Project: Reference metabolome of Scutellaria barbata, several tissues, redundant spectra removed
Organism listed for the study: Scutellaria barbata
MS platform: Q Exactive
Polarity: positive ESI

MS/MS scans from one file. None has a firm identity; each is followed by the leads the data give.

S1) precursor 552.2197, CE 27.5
strong (>30%): 552.2197 [C28H35NNaO9+ (precursor)]
medium (5-30%): 429.1879 [C22H30NaO7+]
weak (<5%): 369.1689 325.1787 [C19H26NaO3+] 211.1485 [C16H19+] 146.0211 [C6H5NNaO2+] 124.0397 [C6H6NO2+] 119.0860 [C9H11+] 69.0848 69.0807
ID: Ion formula probably C28H35NNaO9+. Estimated probability 0.73.
Chance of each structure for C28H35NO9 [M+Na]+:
- CC(=O)OC(CC1=C(O)C(=O)OC1)C1(C)C2CCC=C(C)C2(C)C(OC(=O)c2cccnc2)C(O)C1(C)O (0.14)
- other (0.86)

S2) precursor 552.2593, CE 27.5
strong (>30%): 124.0395 [C6H6NO2+]
medium (5-30%): 552.2590 [C31H38NO8+ (precursor)]
weak (<5%): 96.0449 80.0501 [C5H6N+]
ID: Ion formula probably C31H38NO8+. Estimated probability 0.83.
Chance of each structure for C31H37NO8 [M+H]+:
- CC1=CCCC2C1(C)C(OC(=O)C(=O)C(C)C)C(OC(=O)c1cccnc1)C(C)(O)C2(C)C=CC1=CC(=O)OC1 (0.11)
- other (0.89)

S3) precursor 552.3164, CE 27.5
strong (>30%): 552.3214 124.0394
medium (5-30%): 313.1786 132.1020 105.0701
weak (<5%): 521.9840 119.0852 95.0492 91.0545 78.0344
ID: Fragments with one fitting formula: 132.1020 C6H14NO2+, 124.0394 C6H6NO2+, 105.0701 C8H9+.

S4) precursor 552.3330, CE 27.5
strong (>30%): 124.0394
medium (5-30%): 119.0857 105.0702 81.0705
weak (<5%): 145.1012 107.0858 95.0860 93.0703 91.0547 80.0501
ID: Fragments with one fitting formula: 124.0394 C6H6NO2+, 119.0857 C9H11+, 105.0702 C8H9+, 81.0705 C6H9+. Candidate ion formulas, none certain: C33H46NO6+ (97% of fragment height).

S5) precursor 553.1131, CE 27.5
strong (>30%): 553.1122 [C31H21O10+ (precursor)] 105.0339 [C7H5O+]
medium (5-30%): 433.0556 [C23H13O9+] 418.0316 392.0523 [C21H12O8+•] 390.0361 362.0410 306.0525 [C18H10O5+•] 131.0490 [C9H7O+] 95.0496 [C6H7O+]
ID: Likely formula C31H20O10 ([M+H]+, ion C31H21O10+). Estimated probability 0.74.

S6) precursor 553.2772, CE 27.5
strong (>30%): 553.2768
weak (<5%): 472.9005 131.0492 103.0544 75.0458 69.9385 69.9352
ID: Ion formula probably C30H42NaO8+.

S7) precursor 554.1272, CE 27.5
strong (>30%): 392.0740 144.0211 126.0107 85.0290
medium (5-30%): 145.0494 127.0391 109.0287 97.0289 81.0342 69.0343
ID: Neutral losses: C6H10O5 to 392.0740. Fragments with one fitting formula: 127.0391 C6H7O3+, 109.0287 C6H5O2+, 97.0289 C5H5O2+, 85.0290 C4H5O2+, 81.0342 C5H5O+. Candidate ion formulas, none certain: C25H25NNaO12+ (90% of fragment height); C31H24NO7S+ (90% of fragment height).

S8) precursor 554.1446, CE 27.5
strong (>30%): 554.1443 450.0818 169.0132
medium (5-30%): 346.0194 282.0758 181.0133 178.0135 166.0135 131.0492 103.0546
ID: Candidate ion formulas, none certain: C31H24NO9+ (98% of fragment height). Under C31H24NO9+: assigned ions: 450.0818 C23H16NO9+, 346.0194 C15H8NO9+, 282.0758 C16H12NO4+, 181.0133 C8H5O5+, 169.0132 C7H5O5+, 166.0135 C7H4NO4+, 131.0492 C9H7O+, 103.0546 C8H7+.
